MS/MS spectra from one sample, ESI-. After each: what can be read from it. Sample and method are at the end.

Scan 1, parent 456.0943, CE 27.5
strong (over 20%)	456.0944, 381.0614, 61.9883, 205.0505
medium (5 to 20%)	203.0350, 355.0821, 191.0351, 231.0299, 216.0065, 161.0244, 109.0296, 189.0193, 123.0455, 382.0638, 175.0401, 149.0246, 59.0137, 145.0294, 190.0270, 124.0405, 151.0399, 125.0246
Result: Small ions: 125.0246 C6H5O3-, 124.0405 C6H6NO2-, 123.0455 C7H7O2-, 109.0296 C6H5O2-, 59.0137 C2H3O2-. Candidate ion formulas, none certain: C22H18NO10- (96% of fragment height).

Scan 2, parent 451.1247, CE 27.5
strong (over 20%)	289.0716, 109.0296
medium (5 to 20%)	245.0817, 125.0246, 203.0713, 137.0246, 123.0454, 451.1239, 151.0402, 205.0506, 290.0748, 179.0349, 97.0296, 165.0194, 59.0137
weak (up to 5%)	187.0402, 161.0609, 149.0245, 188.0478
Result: Tentatively Catechin 7-O-glucopyranoside, OCC1OC(Oc2cc(O)c3c(c2)OC(c2ccc(O)c(O)c2)C(O)C3)C(O)C(O)C1O or a related isomer (C21H24O11, [M-H]-). Likely class: Flavonoids. Estimated probability 0.52.
Peak formulas, by exact mass: 59.0137 = C2H3O2- | 97.0296 = C5H5O2- | 109.0296 = C6H5O2- | 123.0454 = C7H7O2- | 125.0246 = C6H5O3- | 137.0246 = C7H5O3- | 149.0245 = C8H5O3- | 151.0402 = C8H7O3- | 161.0609 = C10H9O2- | 165.0194 = C8H5O4- | 179.0349 = C9H7O4- | 187.0402 = C11H7O3- | 203.0713 = C12H11O3- | 205.0506 = C11H9O4- | 245.0817 = C14H13O4- | 289.0716 = C15H13O6- | 451.1239 = C21H23O11- precursor
Ranked candidates for C21H24O11 [M-H]-: Catechin 7-O-glucopyranoside, OCC1OC(Oc2cc(O)c3c(c2)OC(c2ccc(O)c(O)c2)C(O)C3)C(O)C(O)C1O 0.38 | Catechin-5-O-glucoside, OCC1OC(Oc2cc(O)cc3c2CC(O)C(c2ccc(O)c(O)c2)O3)C(O)C(O)C1O 0.14 | something else 0.48

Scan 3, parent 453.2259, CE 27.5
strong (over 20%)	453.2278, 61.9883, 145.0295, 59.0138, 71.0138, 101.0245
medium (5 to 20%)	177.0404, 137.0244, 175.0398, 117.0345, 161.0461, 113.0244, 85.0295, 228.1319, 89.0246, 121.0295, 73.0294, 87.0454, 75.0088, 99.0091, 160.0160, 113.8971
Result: Small ions: 113.0244 C5H5O3-, 101.0245 C4H5O3-, 99.0091 C4H3O3-, 89.0246 C3H5O3-, 87.0454 C4H7O2-, 85.0295 C4H5O2-, 75.0088 C2H3O3-, 73.0294 C3H5O2-, 71.0138 C3H3O2-, 59.0138 C2H3O2-.

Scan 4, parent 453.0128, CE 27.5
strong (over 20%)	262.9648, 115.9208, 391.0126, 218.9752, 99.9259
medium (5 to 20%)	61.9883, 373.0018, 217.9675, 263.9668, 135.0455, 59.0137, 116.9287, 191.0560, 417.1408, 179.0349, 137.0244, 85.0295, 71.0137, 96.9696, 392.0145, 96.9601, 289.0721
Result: Likely inorganic or metal-containing ion. Estimated probability 0.80.

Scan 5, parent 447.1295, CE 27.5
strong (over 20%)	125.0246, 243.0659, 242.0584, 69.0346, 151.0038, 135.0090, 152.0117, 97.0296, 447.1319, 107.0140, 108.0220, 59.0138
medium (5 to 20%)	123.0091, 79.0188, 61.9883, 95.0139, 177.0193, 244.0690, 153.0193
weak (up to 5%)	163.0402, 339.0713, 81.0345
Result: Tentatively CC(=O)OC1C(Oc2ccc(O)cc2C(=O)OCc2ccccc2)OC(CO)C(O)C1O or a related isomer (C22H24O10, [M-H]-). Likely class: Organooxygen compounds. Estimated probability 0.52.
Peak formulas, by exact mass: 59.0138 = C2H3O2- | 69.0346 = C4H5O- | 79.0188 = C5H3O- | 81.0345 = C5H5O- | 95.0139 = C5H3O2- | 97.0296 = C5H5O2- | 108.0220 = C6H4O2-• | 125.0246 = C6H5O3- | 152.0117 = C7H4O4-• | 153.0193 = C7H5O4- | 163.0402 = C9H7O3- | 177.0193 = C9H5O4- | 242.0584 = C14H10O4-• | 243.0659 = C14H11O4- | 339.0713 = C15H15O9- | 447.1319 = C22H23O10- precursor

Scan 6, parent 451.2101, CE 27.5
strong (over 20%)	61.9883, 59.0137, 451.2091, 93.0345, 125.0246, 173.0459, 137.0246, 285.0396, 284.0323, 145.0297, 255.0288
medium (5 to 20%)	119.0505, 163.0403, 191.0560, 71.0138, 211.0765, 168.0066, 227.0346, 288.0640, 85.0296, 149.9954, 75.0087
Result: Small ions: 173.0459 C7H9O5-, 125.0246 C6H5O3-, 93.0345 C6H5O-, 85.0296 C4H5O2-, 75.0087 C2H3O3-, 71.0138 C3H3O2-, 59.0137 C2H3O2-. Often a marker: 93.0345 (phenolate); isomers are possible. Candidate ion formulas, none certain: C19H35N2O8S- (100% of fragment height).

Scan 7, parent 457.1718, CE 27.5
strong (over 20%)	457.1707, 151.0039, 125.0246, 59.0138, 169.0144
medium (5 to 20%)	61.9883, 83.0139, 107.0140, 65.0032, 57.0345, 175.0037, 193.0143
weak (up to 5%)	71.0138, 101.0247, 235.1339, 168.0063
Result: Tentative composition C21H29O11-. Estimated probability 0.73.
Peak formulas, by exact mass: 57.0345 = C3H5O- | 59.0138 = C2H3O2- | 65.0032 = C4HO- | 71.0138 = C3H3O2- | 83.0139 = C4H3O2- | 101.0247 = C4H5O3- | 125.0246 = C6H5O3- | 169.0144 = C7H5O5- | 193.0143 = C9H5O5- | 235.1339 = C14H19O3- | 457.1707 = C21H29O11- precursor

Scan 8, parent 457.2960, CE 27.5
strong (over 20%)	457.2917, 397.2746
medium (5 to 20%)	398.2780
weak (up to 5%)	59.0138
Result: Losses from the precursor: C2H4O2 to 397.2746. Candidate ion formulas, none certain: C28H41O5- (64% of fragment height). If right, neutral C28H42O5, [M-H]-. Assuming C28H41O5-: main product ions: 397.2746 C26H37O3-, 59.0138 C2H3O2-.

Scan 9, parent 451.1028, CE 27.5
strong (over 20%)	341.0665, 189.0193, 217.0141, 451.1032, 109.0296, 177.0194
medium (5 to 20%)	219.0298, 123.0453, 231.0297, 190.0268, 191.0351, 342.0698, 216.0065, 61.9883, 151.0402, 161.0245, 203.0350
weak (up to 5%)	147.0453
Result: Likely formula C24H20O9 ([M-H]-, ion C24H19O9-). Likely class: Flavonoids. Estimated probability 1.00.
Peak formulas, by exact mass: 109.0296 = C6H5O2- | 123.0453 = C7H7O2- | 147.0453 = C9H7O2- | 151.0402 = C8H7O3- | 161.0245 = C9H5O3- | 177.0194 = C9H5O4- | 190.0268 = C10H6O4-• | 191.0351 = C10H7O4- | 203.0350 = C11H7O4- | 219.0298 = C11H7O5- | 231.0297 = C12H7O5- | 341.0665 = C18H13O7- | 451.1032 = C24H19O9- precursor
Ranked candidates for C24H20O9 [M-H]-: Cinchonain-Ib, O=C1CC(c2ccc(O)c(O)c2)c2c(cc(O)c3c2OC(c2ccc(O)c(O)c2)C(O)C3)O1 0.30 | cinchonain Id, O=C1CC(c2ccc(O)c(O)c2)c2c(O)cc3c(c2O1)CC(O)C(c1ccc(O)c(O)c1)O3 0.21 | O=C1CC(c2ccc(O)c(O)c2)c2c(cc3c(c2O)CC(O)C(c2ccc(O)c(O)c2)O3)O1 0.05 | something else 0.44

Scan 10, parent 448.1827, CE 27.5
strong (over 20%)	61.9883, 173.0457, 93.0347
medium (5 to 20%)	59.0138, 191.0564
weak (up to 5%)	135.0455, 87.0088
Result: Candidate ion formulas, none certain: C19H30NO11- (94% of fragment height). Assuming C19H30NO11-: assigned ions: 191.0564 C7H11O6-, 173.0457 C7H9O5-, 135.0455 C8H7O2-, 93.0347 C6H5O-, 87.0088 C3H3O3-, 59.0138 C2H3O2-.

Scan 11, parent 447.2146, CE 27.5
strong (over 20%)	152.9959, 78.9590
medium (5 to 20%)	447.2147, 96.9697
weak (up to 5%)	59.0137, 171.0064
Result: Probably LPA 18:3;O, C21H37O8P, as [M-H]-. Estimated probability 0.80.
Peak formulas, by exact mass: 59.0137 = C2H3O2- | 78.9590 = O3P- | 96.9697 = H2O4P- | 152.9959 = C3H6O5P- | 171.0064 = C3H8O6P- | 447.2147 = C21H36O8P- precursor

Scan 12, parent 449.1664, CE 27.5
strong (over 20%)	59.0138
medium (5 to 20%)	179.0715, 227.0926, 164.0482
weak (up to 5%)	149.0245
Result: Tentative composition C19H29O12-. Estimated probability 0.86.
Peak formulas, by exact mass: 59.0138 = C2H3O2- | 149.0245 = C8H5O3- | 179.0715 = C10H11O3- | 227.0926 = C11H15O5-

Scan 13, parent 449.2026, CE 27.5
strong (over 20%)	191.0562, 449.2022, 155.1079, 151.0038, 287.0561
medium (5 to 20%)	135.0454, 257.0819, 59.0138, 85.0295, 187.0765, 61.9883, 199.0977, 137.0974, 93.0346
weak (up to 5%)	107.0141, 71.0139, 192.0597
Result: Likely formula C20H34O11 ([M-H]-, ion C20H33O11-). Estimated probability 0.77.
Peak formulas, by exact mass: 59.0138 = C2H3O2- | 71.0139 = C3H3O2- | 85.0295 = C4H5O2- | 93.0346 = C6H5O- | 135.0454 = C8H7O2- | 137.0974 = C9H13O- | 155.1079 = C9H15O2- | 187.0765 = C12H11O2- | 191.0562 = C7H11O6- | 199.0977 = C10H15O4- | 449.2022 = C20H33O11- precursor

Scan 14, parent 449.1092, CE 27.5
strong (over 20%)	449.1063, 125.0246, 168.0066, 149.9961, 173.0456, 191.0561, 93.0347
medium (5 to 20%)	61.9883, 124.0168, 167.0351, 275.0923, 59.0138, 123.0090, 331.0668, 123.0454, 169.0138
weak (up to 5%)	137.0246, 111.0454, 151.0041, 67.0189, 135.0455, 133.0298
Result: Candidate ion formulas, none certain: C21H21O11- (94% of fragment height); C22H17N4O7- (97% of fragment height). Assuming C21H21O11-: main product ions: 331.0668 C13H15O10-, 275.0923 C15H15O5-, 191.0561 C7H11O6-, 173.0456 C7H9O5-, 169.0138 C7H5O5-, 167.0351 C8H7O4-, 137.0246 C7H5O3-, 135.0455 C8H7O2-, 133.0298 C8H5O2-, 125.0246 C6H5O3-, 123.0454 C7H7O2-, 111.0454 C6H7O2-, 93.0347 C6H5O-, 67.0189 C4H3O-, 59.0138 C2H3O2-.

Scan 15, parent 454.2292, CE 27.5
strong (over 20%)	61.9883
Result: Candidate ion formulas, none certain: C19H36NO11- (100% of fragment height).

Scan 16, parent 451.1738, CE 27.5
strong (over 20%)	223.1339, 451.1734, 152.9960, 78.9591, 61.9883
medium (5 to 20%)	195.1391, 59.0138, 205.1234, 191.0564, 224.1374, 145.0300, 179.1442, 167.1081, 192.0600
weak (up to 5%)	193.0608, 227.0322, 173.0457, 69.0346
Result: Small ions: 167.1081 C10H15O2-, 59.0138 C2H3O2-.

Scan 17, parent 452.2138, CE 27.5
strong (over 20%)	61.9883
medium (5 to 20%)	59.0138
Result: Small ions: 59.0138 C2H3O2-. Candidate ion formulas, none certain: C19H34NO11- (100% of fragment height); C20H38NO6S2- (100% of fragment height).

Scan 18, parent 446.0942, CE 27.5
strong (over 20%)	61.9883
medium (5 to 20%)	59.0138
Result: Small ions: 59.0138 C2H3O2-. Candidate ion formulas, none certain: C17H20NO13- (96% of fragment height); C21H21ClN3O4S- (100% of fragment height).

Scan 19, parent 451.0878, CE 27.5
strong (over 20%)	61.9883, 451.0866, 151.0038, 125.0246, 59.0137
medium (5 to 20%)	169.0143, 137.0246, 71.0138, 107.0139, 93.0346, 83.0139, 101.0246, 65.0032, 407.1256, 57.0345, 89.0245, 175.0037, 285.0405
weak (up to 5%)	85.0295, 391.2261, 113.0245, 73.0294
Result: Small ions: 125.0246 C6H5O3-, 101.0246 C4H5O3-, 93.0346 C6H5O-, 89.0245 C3H5O3-, 83.0139 C4H3O2-, 71.0138 C3H3O2-, 59.0137 C2H3O2-, 57.0345 C3H5O-.

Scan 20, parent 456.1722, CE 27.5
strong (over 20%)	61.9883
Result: Candidate ion formulas, none certain: C17H30NO13- (100% of fragment height); C18H34NO8S2- (100% of fragment height).

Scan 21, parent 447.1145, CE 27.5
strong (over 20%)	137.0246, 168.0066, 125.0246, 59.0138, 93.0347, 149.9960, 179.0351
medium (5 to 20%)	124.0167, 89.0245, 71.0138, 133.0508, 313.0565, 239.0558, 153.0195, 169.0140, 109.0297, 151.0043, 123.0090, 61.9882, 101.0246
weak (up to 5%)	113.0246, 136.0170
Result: Likely formula C18H24O13 ([M-H]-, ion C18H23O13-). Estimated probability 0.83.
Peak formulas, by exact mass: 59.0138 = C2H3O2- | 71.0138 = C3H3O2- | 89.0245 = C3H5O3- | 93.0347 = C6H5O- | 101.0246 = C4H5O3- | 109.0297 = C6H5O2- | 113.0246 = C5H5O3- | 124.0167 = C6H4O3-• | 125.0246 = C6H5O3- | 133.0508 = C5H9O4- | 137.0246 = C7H5O3- | 153.0195 = C7H5O4- | 168.0066 = C7H4O5-• | 169.0140 = C7H5O5- | 179.0351 = C9H7O4- | 239.0558 = C11H11O6- | 313.0565 = C13H13O9-

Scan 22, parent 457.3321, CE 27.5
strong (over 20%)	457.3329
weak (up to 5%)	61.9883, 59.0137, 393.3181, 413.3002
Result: Tentative composition C29H45O4-.
